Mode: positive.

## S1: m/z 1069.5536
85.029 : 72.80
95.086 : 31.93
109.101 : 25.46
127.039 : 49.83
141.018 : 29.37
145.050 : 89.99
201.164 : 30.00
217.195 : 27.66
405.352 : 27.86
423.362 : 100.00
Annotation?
Likely Soyasaponin bg, CC1=C(O)C(=O)CC(OC2CC(C)(C)CC3C4=CCC5C6(C)CCC(OC7OC(C(=O)O)C(O)C(O)C7OC7OC(CO)C(O)C(O)C7OC7OC(C)C(O)C(O)C7O)C(C)(CO)C6CCC5(C)C4(C)CCC23C)O1 or a close isomer (C54H84O21, [M+H]+). (p = 0.89). Retention time: 276 s.
Possible structures (probability): 21% Soyasaponin bg, CC1=C(O)C(=O)CC(OC2CC(C)(C)CC3C4=CCC5C6(C)CCC(OC7OC(C(=O)O)C(O)C(O)C7OC7OC(CO)C(O)C(O)C7OC7OC(C)C(O)C(O)C7O)C(C)(CO)C6CCC5(C)C4(C)CCC23C)O1 as [M+H]+ | 3% Primulic acid, CC1OC(OC2C(OC3CCC4(C)C(CCC5(C)C4CC=C4C6CC(C)(C)CCC6(CO)C(O)CC45C)C3(C)C)OC(C(=O)O)C(OC3OC(COC4OC(CO)C(O)C(O)C4O)C(O)C(O)C3O)C2O)C(O)C(O)C1O as [M+H-2H2O]+ | 76% not listed
Fragment ions: 85.029: C4H5O2+ | 95.086: C7H11+ | 109.101: C8H13+ | 127.039: C6H7O3+ | 141.018: C6H5O4+ | 145.050: C6H9O4+ | 201.164: C15H21+ | 217.195: C16H25+ | 405.352: C30H45+ | 423.362: C30H47O+

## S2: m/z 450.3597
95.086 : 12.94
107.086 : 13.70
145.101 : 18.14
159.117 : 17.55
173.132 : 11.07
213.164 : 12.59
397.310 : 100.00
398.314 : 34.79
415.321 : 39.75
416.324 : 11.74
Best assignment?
C27H48NO4+; most likely C27H44O4 as [M+NH4]+. No structure assigned. Class: Steroids and steroid derivatives. (p = 0.90). Retention time: 264 s.
Possible structures for C27H44O4 [M+NH4]+ (probability): 17% 3beta,7alpha-Dihydroxy-5-cholestenoate, CC(CCCC(C)C1CCC2C3C(O)C=C4CC(O)CCC4(C)C3CCC12C)C(=O)O | 3% CC(CCCC(C)C1CCC2C3=CCC4CC(O)CCC4(C)C3CC(O)C21C)C(=O)O (in silico) | 80% not listed
Fragment ions: 95.086: C7H11+ | 107.086: C8H11+ | 145.101: C11H13+ | 159.117: C12H15+ | 173.132: C13H17+ | 213.164: C16H21+ | 397.310: C27H41O2+ (2 H2O + NH3 lost) | 415.321: C27H43O3+ (H2O + NH3 lost)

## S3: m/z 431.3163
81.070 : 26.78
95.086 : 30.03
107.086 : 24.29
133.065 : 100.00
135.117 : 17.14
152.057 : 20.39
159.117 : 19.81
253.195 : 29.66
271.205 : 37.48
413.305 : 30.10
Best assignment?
The ion is C27H43O4+. This scan alone may not settle the call. (p = 0.97). Retention time: 274 s.
Fragment ions: 81.070: C6H9+ | 95.086: C7H11+ | 107.086: C8H11+ | 133.065: C9H9O+ | 135.117: C10H15+ | 159.117: C12H15+ | 253.195: C19H25+ | 271.205: C19H27O+ | 413.305: C27H41O3+ (H2O lost)

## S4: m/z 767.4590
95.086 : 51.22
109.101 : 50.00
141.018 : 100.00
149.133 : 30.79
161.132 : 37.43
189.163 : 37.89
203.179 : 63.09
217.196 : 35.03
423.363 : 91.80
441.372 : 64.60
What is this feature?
Likely Soyasaponin IV, CC1(C)CC(O)C2(C)CCC3(C)C(=CCC4C5(C)CCC(OC6OC(C(=O)O)C(O)C(O)C6OC6OCC(O)C(O)C6O)C(C)(CO)C5CCC43C)C2C1 or a close isomer (C41H66O13, [M+H]+). (p = 0.81). Retention time: 269 s.
Possible structures for C41H66O13 [M+H]+ (probability): 30% Soyasaponin IV, CC1(C)CC(O)C2(C)CCC3(C)C(=CCC4C5(C)CCC(OC6OC(C(=O)O)C(O)C(O)C6OC6OCC(O)C(O)C6O)C(C)(CO)C5CCC43C)C2C1 | 5% CC1(C)CC(O)C2(C)CCC3(C)C(=CCC4C5(C)CCC(OC6OC(C(=O)O)C(O)C(O)C6OC6OC(CO)C(O)C6O)C(C)(CO)C5CCC43C)C2C1 | 65% not listed
Fragment ions: 95.086: C7H11+ | 109.101: C8H13+ | 141.018: C6H5O4+ | 149.133: C11H17+ | 161.132: C12H17+ | 189.163: C14H21+ | 203.179: C15H23+ | 217.196: C16H25+ | 423.363: C30H47O+ | 441.372: C30H49O2+

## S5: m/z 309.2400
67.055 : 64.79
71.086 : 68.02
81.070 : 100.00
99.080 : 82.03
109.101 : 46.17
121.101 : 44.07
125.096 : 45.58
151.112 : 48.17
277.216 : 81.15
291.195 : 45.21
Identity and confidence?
Tentatively the lipid FA 18:3;O methyl ester (C19H32O3, [M+H]+). (p = 0.61). Retention time: 267 s.
Fragment ions: 67.055: C5H7+ | 71.086: C5H11+ | 81.070: C6H9+ | 99.080: C6H11O+ | 109.101: C8H13+ | 121.101: C9H13+ | 125.096: C8H13O+ | 151.112: C10H15O+ | 277.216: C18H29O2+ (CH4O lost)

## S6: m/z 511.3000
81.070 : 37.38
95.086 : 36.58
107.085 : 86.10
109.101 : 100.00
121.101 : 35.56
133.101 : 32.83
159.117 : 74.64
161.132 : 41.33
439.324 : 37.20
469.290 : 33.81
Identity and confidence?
Mass differences fit C2H2O to 469.290. Fragments with one fitting formula: 161.132 C12H17+, 159.117 C12H15+, 133.101 C10H13+, 121.101 C9H13+, 109.101 C8H13+, 107.085 C8H11+, 95.086 C7H11+, 81.070 C6H9+. Candidate ion formulas, none certain: C26H43N2O8+ (score 0.18, explains 87%). Retention time: 272 s.

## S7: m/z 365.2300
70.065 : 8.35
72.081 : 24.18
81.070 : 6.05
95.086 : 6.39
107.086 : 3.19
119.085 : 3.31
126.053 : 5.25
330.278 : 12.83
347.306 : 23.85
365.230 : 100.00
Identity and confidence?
Fragments with one fitting formula: 119.085 C9H11+, 107.086 C8H11+, 95.086 C7H11+, 81.070 C6H9+, 72.081 C4H10N+, 70.065 C4H8N+. Retention time: 257 s.

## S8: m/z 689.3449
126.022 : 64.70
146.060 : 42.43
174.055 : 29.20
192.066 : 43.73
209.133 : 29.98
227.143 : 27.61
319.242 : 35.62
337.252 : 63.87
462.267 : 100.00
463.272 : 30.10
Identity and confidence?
Unknown. Retention time: 259 s.

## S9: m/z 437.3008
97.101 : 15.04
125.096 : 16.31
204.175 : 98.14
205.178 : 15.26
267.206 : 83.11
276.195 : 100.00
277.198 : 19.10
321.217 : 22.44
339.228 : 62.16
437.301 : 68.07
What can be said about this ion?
Best ion formula, uncertain: C24H41N2O5+. (p = 0.64). Retention time: 256 s.
Fragment ions: 97.101: C7H13+ | 125.096: C8H13O+ | 204.175: C14H22N+ | 267.206: C15H27N2O2+ | 276.195: C17H26NO2+ | 321.217: C18H29N2O3+ | 339.228: C18H31N2O4+ (C6H10O lost) | 437.301: C24H41N2O5+ (precursor)

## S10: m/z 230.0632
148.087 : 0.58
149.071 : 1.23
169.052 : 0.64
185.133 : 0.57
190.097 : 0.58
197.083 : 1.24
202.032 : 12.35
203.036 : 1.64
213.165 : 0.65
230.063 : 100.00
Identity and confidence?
C13H12NOS+; most likely C13H11NOS as [M+H]+. No structure assigned. This scan alone may not settle the call. (p = 0.75). Retention time: 275 s.
Possible structures for C13H11NOS [M+H]+ (probability): 11% CCN1C(=O)c2cccc3c(S)ccc1c23 (in silico) | 89% not listed
Fragment ions: 202.032: C11H8NOS+ (C2H4 lost) | 230.063: C13H12NOS+ (precursor)

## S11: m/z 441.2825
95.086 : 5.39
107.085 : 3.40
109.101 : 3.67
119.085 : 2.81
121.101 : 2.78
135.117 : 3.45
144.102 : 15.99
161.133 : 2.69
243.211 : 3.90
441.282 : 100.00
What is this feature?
Best ion formula, uncertain: C24H41O7+. The call may need more than this one scan. (p = 0.51). Retention time: 256 s.
Fragment ions: 95.086: C7H11+ | 107.085: C8H11+ | 109.101: C8H13+ | 119.085: C9H11+ | 121.101: C9H13+ | 135.117: C10H15+ | 161.133: C12H17+ | 243.211: C18H27+ | 441.282: C24H41O7+ (precursor)

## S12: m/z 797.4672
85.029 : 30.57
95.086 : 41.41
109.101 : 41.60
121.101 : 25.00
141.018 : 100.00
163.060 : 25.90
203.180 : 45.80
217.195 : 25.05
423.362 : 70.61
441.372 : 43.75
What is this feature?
[M+H]+ of C42H68O14; a weak lead is Soyasaponin III, CC1(C)CC(O)C2(C)CCC3(C)C(=CCC4C5(C)CCC(OC6OC(C(=O)O)C(O)C(O)C6OC6OC(CO)C(O)C(O)C6O)C(C)(CO)C5CCC43C)C2C1 or something close to it. (p = 0.52). Retention time: 265 s.
Possible structures for C42H68O14 [M+H]+ (probability): 29% Soyasaponin III, CC1(C)CC(O)C2(C)CCC3(C)C(=CCC4C5(C)CCC(OC6OC(C(=O)O)C(O)C(O)C6OC6OC(CO)C(O)C(O)C6O)C(C)(CO)C5CCC43C)C2C1 | 71% not listed
Fragment ions: 85.029: C4H5O2+ | 95.086: C7H11+ | 109.101: C8H13+ | 121.101: C9H13+ | 141.018: C6H5O4+ | 163.060: C6H11O5+ | 203.180: C15H23+ | 217.195: C16H25+ | 423.362: C30H47O+ | 441.372: C30H49O2+

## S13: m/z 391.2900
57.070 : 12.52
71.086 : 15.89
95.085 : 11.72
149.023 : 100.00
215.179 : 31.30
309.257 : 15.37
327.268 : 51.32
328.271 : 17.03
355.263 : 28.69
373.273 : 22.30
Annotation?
Fragments with one fitting formula: 95.085 C7H11+, 71.086 C5H11+, 57.070 C4H9+. Retention time: 265 s.

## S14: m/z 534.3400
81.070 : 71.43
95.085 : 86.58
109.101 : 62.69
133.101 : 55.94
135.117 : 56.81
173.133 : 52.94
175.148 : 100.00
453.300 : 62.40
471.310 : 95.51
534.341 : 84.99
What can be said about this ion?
C30H48NO7+; most likely C30H44O7 as [M+NH4]+. No structure assigned. (p = 0.72). Retention time: 261 s.
Fragment ions: 81.070: C6H9+ | 95.085: C7H11+ | 109.101: C8H13+ | 133.101: C10H13+ | 135.117: C10H15+ | 173.133: C13H17+ | 175.148: C13H19+ | 453.300: C29H41O4+ (CH7NO3 lost) | 471.310: C29H43O5+ (CH5NO2 lost) | 534.341: C30H48NO7+ (precursor)

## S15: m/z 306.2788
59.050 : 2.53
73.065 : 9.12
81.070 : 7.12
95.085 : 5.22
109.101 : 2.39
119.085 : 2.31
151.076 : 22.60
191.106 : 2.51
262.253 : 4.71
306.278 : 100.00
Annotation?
Best ion formula, uncertain: C20H36NO+. (p = 0.69). Retention time: 274 s.
Fragment ions: 59.050: C3H7O+ | 73.065: C4H9O+ | 81.070: C6H9+ | 95.085: C7H11+ | 109.101: C8H13+ | 119.085: C9H11+ | 262.253: C18H32N+ (C2H4O lost) | 306.278: C20H36NO+ (precursor)

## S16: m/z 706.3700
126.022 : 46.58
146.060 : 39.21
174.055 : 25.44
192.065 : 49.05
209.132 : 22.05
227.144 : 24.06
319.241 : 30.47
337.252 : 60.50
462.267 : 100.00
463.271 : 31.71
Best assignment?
Best ion formula, uncertain: C36H56N3O9S+. (p = 0.56). Retention time: 259 s.
Fragment ions: 126.022: C2H8NO3S+ | 146.060: C9H8NO+ | 174.055: C10H8NO2+ | 192.065: C10H10NO3+ | 227.144: C16H19O+

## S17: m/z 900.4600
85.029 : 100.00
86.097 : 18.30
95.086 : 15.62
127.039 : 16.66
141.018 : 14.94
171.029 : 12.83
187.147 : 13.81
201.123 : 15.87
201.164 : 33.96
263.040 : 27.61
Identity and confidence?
Fragments with one fitting formula: 95.086 C7H11+, 86.097 C5H12N+, 85.029 C4H5O2+. Retention time: 258 s.

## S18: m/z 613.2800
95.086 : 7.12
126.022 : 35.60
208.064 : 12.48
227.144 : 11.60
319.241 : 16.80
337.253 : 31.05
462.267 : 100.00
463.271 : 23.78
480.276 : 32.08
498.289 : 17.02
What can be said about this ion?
[M+NH4]+ of C26H45NO10S2; a weak lead is 3-Sulfocholyltaurine, CC(CCC(=O)NCCS(=O)(=O)O)C1CCC2C3C(O)CC4CC(OS(=O)(=O)O)CCC4(C)C3CC(O)C12C or something close to it. (p = 0.52). Retention time: 258 s.
Possible structures for C26H45NO10S2 [M+NH4]+ (probability): 28% 3-Sulfocholyltaurine, CC(CCC(=O)NCCS(=O)(=O)O)C1CCC2C3C(O)CC4CC(OS(=O)(=O)O)CCC4(C)C3CC(O)C12C | 14% CC(CCC(=O)NCCS(=O)(=O)O)C1CCC2C3C(OS(=O)(=O)O)CC4CC(O)CCC4(C)C3CC(O)C12C | 3% CC(CCC(=O)NCCS(=O)(=O)O)C1CCC2C3C(O)CC4CC(O)CCC4(C)C3CC(OS(=O)(=O)O)C12C (in silico) | 55% not listed
Fragment ions: 95.086: C7H11+ | 126.022: C2H8NO3S+ | 208.064: C7H14NO4S+ | 227.144: C16H19O+ | 498.289: C23H48NO6S2+

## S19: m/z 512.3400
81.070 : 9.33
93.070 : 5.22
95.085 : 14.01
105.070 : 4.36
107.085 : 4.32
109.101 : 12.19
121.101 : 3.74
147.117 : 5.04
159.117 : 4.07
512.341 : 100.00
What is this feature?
Candidate ion formulas, none certain: C28H50NO5S+ (score 0.57, explains 100%). The first would be C28H49NO5S as [M+H]+. If C28H50NO5S+: peaks explained: 159.117 C12H15+, 147.117 C11H15+, 121.101 C9H13+, 109.101 C8H13+, 107.085 C8H11+, 105.070 C8H9+, 95.085 C7H11+, 93.070 C7H9+, 81.070 C6H9+. Retention time: 269 s.

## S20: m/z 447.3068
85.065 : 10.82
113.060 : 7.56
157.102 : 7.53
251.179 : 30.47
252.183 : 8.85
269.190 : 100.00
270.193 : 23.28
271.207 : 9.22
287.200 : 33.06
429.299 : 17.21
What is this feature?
Best ion formula, uncertain: C27H43O5+. (p = 0.54). Retention time: 270 s.
Fragment ions: 85.065: C5H9O+ | 113.060: C6H9O2+ | 157.102: C12H13+ | 269.190: C19H25O+ | 271.207: C19H27O+ | 287.200: C19H27O2+ | 429.299: C27H41O4+ (H2O lost)

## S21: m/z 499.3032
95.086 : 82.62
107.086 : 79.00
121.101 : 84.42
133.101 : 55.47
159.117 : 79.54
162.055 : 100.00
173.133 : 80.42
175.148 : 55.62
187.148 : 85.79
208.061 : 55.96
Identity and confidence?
The ion is C30H43O6+. (p = 1.00). Retention time: 261 s.
Fragment ions: 95.086: C7H11+ | 107.086: C8H11+ | 121.101: C9H13+ | 133.101: C10H13+ | 159.117: C12H15+ | 173.133: C13H17+ | 175.148: C13H19+ | 187.148: C14H19+

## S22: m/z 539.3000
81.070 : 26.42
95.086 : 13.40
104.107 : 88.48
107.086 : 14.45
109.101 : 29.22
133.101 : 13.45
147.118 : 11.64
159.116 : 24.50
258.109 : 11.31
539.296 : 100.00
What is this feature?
Best ion formula, uncertain: C30H44NaO7+. (p = 0.50). Retention time: 262 s.
Fragment ions: 81.070: C6H9+ | 95.086: C7H11+ | 107.086: C8H11+ | 109.101: C8H13+ | 133.101: C10H13+ | 147.118: C11H15+ | 539.296: C30H44NaO7+ (precursor)

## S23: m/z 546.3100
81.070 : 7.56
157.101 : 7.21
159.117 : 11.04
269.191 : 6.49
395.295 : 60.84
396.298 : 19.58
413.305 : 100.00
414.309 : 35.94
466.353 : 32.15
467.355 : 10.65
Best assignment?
The ion is C27H48NO8S+. Retention time: 258 s.

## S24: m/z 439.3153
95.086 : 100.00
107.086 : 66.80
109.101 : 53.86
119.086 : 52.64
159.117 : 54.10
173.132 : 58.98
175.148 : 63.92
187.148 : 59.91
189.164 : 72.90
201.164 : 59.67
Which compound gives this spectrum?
Best ion formula, uncertain: C24H43N2O5+. This ion alone may not settle the call. (p = 0.83). Retention time: 261 s.
Fragment ions: 95.086: C7H11+ | 107.086: C8H11+ | 109.101: C8H13+ | 119.086: C9H11+ | 159.117: C12H15+ | 173.132: C13H17+ | 175.148: C13H19+ | 187.148: C14H19+ | 189.164: C14H21+ | 201.164: C15H21+

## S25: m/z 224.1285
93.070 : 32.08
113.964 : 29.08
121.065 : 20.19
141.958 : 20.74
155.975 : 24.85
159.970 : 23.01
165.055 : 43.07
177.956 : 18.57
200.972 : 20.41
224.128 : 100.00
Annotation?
The ion is C12H18NO3+. Retention time: 273 s.

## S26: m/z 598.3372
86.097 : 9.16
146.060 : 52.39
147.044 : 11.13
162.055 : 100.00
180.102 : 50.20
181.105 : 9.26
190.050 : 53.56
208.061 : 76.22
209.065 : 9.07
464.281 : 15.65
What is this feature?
Fragments with one fitting formula: 86.097 C5H12N+. Candidate ion formulas, none certain: C34H48NO8+ (score 0.21, explains 91%); C31H52NO8S+ (score 0.09, explains 98%). Retention time: 272 s.

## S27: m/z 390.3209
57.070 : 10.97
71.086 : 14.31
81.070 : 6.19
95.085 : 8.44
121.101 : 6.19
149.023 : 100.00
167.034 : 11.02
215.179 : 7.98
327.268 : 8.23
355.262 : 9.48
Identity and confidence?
Fragments with one fitting formula: 121.101 C9H13+, 95.085 C7H11+, 81.070 C6H9+, 71.086 C5H11+, 57.070 C4H9+. Retention time: 268 s.

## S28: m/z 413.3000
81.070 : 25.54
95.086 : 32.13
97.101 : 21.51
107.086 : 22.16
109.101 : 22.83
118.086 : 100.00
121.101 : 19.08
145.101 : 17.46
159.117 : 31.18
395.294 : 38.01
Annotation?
Candidate ion formulas, none certain: C22H41N2O5+ (score 0.72, explains 96%). The first would be C22H40N2O5 as [M+H]+. If C22H41N2O5+: assigned ions: 395.294 C22H39N2O4+, 159.117 C12H15+, 145.101 C11H13+, 121.101 C9H13+, 118.086 C5H12NO2+, 109.101 C8H13+, 107.086 C8H11+, 97.101 C7H13+, 95.086 C7H11+, 81.070 C6H9+. Retention time: 256 s.

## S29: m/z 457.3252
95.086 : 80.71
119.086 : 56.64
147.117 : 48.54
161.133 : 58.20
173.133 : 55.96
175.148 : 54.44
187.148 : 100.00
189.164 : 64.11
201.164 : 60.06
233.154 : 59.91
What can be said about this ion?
Fragments with one fitting formula: 173.133 C13H17+, 161.133 C12H17+, 147.117 C11H15+, 119.086 C9H11+, 95.086 C7H11+. Candidate ion formulas, none certain: C24H45N2O6+ (score 0.10, explains 100%). Retention time: 256 s.

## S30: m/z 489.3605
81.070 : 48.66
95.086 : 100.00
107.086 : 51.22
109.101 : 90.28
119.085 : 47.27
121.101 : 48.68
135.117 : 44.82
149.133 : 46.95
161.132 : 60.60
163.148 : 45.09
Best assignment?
C30H49O5+; most likely C30H48O5 as [M+H]+. No structure assigned. (p = 0.83). Retention time: 277 s.
Fragment ions: 81.070: C6H9+ | 95.086: C7H11+ | 107.086: C8H11+ | 109.101: C8H13+ | 119.085: C9H11+ | 121.101: C9H13+ | 135.117: C10H15+ | 149.133: C11H17+ | 161.132: C12H17+ | 163.148: C12H19+

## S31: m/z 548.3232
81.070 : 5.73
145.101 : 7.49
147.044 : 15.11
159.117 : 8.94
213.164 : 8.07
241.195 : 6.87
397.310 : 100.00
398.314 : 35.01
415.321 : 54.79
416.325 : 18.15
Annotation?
C27H50NO8S+; most likely C27H46O8S as [M+NH4]+. No structure assigned. Retention time: 263 s.

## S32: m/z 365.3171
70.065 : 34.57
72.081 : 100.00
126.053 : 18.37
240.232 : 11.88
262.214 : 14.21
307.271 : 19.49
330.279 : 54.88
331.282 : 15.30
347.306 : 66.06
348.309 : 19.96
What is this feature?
Tentatively the lipid FA 18:3;O amide of putrescine (C22H40N2O2, [M+H]+). (p = 0.80). Retention time: 255 s.
Fragment ions: 70.065: C4H8N+ | 72.081: C4H10N+ | 240.232: C15H30NO+ | 330.279: C22H36NO+ (H2O + NH3 lost) | 347.306: C22H39N2O+ (H2O lost)

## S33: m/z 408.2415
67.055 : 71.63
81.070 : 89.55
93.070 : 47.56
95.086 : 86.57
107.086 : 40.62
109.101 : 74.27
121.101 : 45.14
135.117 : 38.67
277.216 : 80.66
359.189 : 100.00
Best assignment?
C19H38NO6S+; most likely C19H34O6S as [M+NH4]+. No structure assigned. (p = 0.79). Retention time: 272 s.
Fragment ions: 67.055: C5H7+ | 81.070: C6H9+ | 93.070: C7H9+ | 95.086: C7H11+ | 107.086: C8H11+ | 109.101: C8H13+ | 121.101: C9H13+ | 135.117: C10H15+ | 277.216: C18H29O2+ | 359.189: C18H31O5S+ (CH7NO lost)

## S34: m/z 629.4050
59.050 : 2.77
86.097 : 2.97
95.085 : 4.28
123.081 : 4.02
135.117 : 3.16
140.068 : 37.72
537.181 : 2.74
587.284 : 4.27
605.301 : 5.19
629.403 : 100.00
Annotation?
Best ion formula, uncertain: C37H57O8+. This scan alone may not settle the call. Retention time: 268 s.

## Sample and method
Organism: Mus musculus
Mass spectrometer: Q Exactive
Preparation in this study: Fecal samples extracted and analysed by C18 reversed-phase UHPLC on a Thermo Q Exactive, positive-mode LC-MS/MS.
Material: feces
Method: C18 RP UHPLC, Q Exactive, positive mode
Time: day 2 of sleep disruption
Latitude and longitude as deposited: 42.06 N, 87.67 W
Medium: regular chow diet
Treatment: sleep disruption
Strain: C57BL/6N
Dataset: ONR MouseStudy
